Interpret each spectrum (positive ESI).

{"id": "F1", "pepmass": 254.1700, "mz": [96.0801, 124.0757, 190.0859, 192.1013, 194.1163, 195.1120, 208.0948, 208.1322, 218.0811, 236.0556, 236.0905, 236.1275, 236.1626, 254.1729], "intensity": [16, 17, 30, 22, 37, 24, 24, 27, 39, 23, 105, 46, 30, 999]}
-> Not annotated. tR 69 s.

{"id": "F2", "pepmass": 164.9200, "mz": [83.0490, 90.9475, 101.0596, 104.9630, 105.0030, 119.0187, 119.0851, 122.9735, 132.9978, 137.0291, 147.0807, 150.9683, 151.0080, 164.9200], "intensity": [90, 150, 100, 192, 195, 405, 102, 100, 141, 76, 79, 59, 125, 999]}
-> Unknown. tR 49 s.

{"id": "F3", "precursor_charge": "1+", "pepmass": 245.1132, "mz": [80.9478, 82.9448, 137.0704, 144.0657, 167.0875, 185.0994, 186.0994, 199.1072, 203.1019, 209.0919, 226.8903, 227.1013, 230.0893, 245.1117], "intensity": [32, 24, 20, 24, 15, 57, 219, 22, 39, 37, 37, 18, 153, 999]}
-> [M+H]+ of C10H16N2O5, probably Palythine, COC1=C(NCC(=O)O)CC(O)(CO)CC1=N. Estimated probability 0.75. tR 45 s.
Possible structures for C10H16N2O5 [M+H]+ (probability): Palythine, COC1=C(NCC(=O)O)CC(O)(CO)CC1=N 0.75; other 0.25

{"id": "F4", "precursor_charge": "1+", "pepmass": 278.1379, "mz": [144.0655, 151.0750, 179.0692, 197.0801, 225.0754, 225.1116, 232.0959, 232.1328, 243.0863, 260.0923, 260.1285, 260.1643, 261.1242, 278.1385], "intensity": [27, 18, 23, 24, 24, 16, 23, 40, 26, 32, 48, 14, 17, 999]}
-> The ion is C15H20NO4+. A better scan would help confirm this. Estimated probability 0.98. tR 83 s.

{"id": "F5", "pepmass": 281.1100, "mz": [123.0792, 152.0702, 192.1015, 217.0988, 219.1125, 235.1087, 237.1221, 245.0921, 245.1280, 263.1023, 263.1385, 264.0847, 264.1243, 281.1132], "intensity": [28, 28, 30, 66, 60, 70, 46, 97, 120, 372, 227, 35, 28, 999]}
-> Tentative composition C13H17N2O5+. Estimated probability 0.74. tR 70 s.

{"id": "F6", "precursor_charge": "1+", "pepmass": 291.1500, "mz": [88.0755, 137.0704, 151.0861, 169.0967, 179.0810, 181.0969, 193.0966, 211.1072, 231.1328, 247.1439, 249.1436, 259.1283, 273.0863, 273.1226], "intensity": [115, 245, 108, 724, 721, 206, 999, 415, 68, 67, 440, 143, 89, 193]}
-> Fragments with one fitting formula: 169.0967 C8H13N2O2+, 88.0755 C4H10NO+. tR 66 s.

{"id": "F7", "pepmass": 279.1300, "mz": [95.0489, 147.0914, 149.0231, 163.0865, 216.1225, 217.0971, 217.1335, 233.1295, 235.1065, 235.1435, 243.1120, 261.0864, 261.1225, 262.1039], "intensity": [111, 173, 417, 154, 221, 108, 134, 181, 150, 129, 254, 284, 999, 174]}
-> Mass differences fit NH3 to 262.1039. Fragments with one fitting formula: 95.0489 C6H7O+. tR 75 s.

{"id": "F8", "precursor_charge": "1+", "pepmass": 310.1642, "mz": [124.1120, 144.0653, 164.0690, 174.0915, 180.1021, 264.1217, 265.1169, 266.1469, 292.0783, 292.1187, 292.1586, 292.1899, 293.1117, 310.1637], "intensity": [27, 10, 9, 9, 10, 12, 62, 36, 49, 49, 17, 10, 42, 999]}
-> The ion is C16H24NO5+. A better scan would help confirm this. tR 49 s.

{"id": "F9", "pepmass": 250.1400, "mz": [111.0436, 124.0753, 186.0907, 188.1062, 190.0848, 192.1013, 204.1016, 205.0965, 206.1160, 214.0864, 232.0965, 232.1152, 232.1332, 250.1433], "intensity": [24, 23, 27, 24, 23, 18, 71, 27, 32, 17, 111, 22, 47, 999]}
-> Fragments with one fitting formula: 124.0753 C7H10NO+, 111.0436 C6H7O2+. tR 59 s.

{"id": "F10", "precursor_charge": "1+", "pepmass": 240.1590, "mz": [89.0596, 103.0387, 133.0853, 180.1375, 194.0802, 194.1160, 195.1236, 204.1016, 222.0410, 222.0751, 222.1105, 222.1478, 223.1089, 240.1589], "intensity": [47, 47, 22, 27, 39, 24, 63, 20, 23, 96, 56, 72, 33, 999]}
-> The ion is C13H22NO3+. A better scan would help confirm this. tR 77 s.

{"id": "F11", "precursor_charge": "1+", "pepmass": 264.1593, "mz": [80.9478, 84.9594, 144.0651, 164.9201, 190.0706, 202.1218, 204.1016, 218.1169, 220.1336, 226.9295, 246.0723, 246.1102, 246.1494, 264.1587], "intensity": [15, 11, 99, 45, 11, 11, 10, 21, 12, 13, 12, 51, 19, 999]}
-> Tentative composition C15H22NO3+. A better scan would help confirm this. tR 44 s.

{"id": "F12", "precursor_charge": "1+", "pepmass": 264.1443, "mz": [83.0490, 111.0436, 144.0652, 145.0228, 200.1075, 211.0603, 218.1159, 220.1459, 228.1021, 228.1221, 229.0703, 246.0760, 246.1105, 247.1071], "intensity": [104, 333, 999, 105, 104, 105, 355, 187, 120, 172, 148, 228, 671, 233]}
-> Mass differences fit 2 H2O to 228.1221. Fragments with one fitting formula: 144.0652 C6H10NO3+, 83.0490 C5H7O+. tR 51 s.

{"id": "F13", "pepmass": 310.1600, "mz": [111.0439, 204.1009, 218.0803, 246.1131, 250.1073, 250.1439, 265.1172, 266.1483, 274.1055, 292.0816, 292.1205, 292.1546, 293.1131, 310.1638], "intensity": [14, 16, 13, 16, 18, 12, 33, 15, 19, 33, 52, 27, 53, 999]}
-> Fragments with one fitting formula: 111.0439 C6H7O2+. tR 63 s.

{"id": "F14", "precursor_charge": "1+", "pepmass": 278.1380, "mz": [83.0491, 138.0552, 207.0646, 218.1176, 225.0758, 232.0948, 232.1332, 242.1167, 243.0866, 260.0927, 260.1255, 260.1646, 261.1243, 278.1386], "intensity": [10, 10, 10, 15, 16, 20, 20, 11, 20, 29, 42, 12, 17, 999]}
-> The ion is C15H20NO4+. Estimated probability 1.00. tR 62 s.

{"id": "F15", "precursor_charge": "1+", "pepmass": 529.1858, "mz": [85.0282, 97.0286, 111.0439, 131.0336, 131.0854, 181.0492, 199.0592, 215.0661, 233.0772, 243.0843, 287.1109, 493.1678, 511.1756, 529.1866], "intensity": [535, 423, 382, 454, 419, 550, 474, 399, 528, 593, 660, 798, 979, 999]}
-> Mass differences fit H2O to 511.1756. Fragments with one fitting formula: 131.0854 C10H11+, 131.0336 C5H7O4+, 111.0439 C6H7O2+, 97.0286 C5H5O2+, 85.0282 C4H5O2+. tR 65 s.

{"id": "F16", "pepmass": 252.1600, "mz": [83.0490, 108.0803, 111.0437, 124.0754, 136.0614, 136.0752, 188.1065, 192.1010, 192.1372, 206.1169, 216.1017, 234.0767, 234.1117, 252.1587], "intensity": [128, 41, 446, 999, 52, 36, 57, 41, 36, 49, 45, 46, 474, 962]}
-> Tentative composition C14H22NO3+. Estimated probability 0.69. tR 75 s.

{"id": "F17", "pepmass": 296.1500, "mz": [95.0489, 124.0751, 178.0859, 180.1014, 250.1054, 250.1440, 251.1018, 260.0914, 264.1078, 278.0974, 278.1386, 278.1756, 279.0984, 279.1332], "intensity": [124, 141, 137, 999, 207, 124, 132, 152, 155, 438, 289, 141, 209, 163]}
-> Tentative composition C15H22NO5+. Estimated probability 0.69. tR 71 s.

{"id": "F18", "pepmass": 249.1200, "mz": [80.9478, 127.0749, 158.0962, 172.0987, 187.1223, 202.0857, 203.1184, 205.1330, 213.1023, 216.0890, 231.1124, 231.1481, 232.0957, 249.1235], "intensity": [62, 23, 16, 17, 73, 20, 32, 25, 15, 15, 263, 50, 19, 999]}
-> Ion C13H17N2O3+, likely [M+H]+ of C13H16N2O3; structure open. Estimated probability 0.72. tR 43 s.

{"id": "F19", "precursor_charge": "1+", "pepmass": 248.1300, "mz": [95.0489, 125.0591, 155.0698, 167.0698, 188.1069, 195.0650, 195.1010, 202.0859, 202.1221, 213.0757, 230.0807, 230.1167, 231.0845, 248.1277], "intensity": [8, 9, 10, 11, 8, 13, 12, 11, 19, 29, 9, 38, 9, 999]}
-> Reads as calcium adduct ion (CaC11H23NONa+). Estimated probability 0.54. tR 66 s.

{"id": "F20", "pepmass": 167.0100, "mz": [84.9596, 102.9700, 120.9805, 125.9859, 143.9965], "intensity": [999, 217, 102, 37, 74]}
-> Reads as calcium adduct ion (CaC3H8N2O2Na+). Estimated probability 0.86. tR 65 s.

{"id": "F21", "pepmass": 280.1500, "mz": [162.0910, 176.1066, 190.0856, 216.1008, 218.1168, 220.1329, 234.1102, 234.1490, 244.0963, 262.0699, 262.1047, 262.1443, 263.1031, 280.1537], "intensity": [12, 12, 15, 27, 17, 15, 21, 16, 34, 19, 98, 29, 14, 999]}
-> Unknown. tR 74 s.

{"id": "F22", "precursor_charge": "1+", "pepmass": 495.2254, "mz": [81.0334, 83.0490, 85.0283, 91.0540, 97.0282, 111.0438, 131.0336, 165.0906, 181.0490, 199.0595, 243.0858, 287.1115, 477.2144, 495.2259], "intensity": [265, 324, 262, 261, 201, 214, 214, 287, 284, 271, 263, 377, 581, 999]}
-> Tentative formulas, best first: C22H39O10S+ (score 0.86, explains 100%). Mass differences fit H2O to 477.2144. Fragments with one fitting formula: 131.0336 C5H7O4+, 111.0438 C6H7O2+, 97.0282 C5H5O2+, 91.0540 C7H7+, 85.0283 C4H5O2+, 83.0490 C5H7O+, 81.0334 C5H5O+. Often a marker: 91.0540 (benzyl or tropylium); isomers are possible. tR 53 s.

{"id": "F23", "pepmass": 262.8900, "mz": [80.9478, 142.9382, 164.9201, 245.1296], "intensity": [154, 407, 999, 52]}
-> Likely inorganic or metal-containing ion. A better scan would help confirm this. Estimated probability 0.78. tR 46 s.

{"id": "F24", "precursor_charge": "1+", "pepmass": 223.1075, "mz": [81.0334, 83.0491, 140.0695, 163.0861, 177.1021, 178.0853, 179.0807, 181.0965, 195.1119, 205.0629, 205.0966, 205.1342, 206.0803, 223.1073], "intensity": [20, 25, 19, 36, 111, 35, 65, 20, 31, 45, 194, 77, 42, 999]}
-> Ion C11H15N2O3+, likely [M+H]+ of C11H14N2O3; structure open. Estimated probability 0.73. tR 81 s.

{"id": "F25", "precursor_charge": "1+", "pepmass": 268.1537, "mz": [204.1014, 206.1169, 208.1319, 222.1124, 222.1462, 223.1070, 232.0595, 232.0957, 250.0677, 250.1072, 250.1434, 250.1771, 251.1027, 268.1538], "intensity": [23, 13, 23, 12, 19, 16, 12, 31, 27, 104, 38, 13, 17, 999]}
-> The ion is C14H22NO4+. tR 67 s.

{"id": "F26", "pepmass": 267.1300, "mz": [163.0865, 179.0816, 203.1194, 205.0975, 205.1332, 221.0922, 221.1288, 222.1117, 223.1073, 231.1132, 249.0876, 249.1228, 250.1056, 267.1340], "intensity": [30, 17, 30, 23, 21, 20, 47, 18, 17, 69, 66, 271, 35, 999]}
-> Reads as calcium adduct ion (CaC10H27O3S+). Estimated probability 0.51. tR 83 s.

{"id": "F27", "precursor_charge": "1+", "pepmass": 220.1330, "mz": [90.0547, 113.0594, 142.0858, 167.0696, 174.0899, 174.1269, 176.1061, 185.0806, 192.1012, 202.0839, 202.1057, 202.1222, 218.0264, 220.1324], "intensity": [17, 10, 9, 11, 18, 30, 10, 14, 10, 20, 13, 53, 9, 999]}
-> Ion C13H18NO2+, likely [M+H]+ of C13H17NO2; structure open. Estimated probability 0.77. tR 82 s.

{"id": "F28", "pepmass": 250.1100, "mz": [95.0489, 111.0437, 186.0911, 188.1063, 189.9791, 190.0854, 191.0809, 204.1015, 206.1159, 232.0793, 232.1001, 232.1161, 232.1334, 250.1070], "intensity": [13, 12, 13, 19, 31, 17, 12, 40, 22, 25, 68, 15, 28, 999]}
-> Mass differences fit H2O to 232.1001. tR 54 s.

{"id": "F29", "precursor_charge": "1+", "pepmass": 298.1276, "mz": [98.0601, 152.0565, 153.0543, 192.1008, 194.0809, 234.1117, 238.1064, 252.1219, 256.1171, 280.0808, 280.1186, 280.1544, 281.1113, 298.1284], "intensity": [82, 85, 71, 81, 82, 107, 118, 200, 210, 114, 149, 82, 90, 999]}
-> Mass differences fit C2H2O to 256.1171, CH2O2 to 252.1219, C2H4O2 to 238.1064, CH2O2 + H2O to 234.1117. Fragments with one fitting formula: 153.0543 C8H9O3+, 98.0601 C5H8NO+. tR 84 s.
